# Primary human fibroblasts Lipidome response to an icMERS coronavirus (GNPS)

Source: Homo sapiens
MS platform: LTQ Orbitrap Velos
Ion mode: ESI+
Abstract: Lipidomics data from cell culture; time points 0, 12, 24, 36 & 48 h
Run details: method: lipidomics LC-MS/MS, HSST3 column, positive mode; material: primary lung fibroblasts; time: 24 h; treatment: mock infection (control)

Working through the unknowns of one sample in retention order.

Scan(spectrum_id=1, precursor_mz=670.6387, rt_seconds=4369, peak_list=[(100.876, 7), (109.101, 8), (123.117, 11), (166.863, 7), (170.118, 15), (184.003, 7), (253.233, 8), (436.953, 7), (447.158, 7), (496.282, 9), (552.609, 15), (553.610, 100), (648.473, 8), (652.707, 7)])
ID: Ion formula probably C45H82NO2+. The selected precursor is its M+2 isotope peak.

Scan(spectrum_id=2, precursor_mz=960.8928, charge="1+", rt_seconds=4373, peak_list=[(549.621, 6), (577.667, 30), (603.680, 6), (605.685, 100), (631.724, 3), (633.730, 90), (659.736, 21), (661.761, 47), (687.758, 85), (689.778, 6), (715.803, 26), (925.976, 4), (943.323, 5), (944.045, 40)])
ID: Ion formula probably C61H118NO6+.
Annotated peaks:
- 577.667 C41H85+
- 603.680 C43H87+
- 633.730 C45H93+
- 659.736 C47H95+
- 661.761 C47H97+
- 715.803 C51H103+

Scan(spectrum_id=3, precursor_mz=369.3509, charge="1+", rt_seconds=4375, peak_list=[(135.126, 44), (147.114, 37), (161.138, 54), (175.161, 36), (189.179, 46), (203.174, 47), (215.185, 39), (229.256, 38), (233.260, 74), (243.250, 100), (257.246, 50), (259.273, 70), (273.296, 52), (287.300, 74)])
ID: The ion is C27H45+. A better scan would help confirm this. Some main peaks are unassigned, so the spectrum may be mixed.
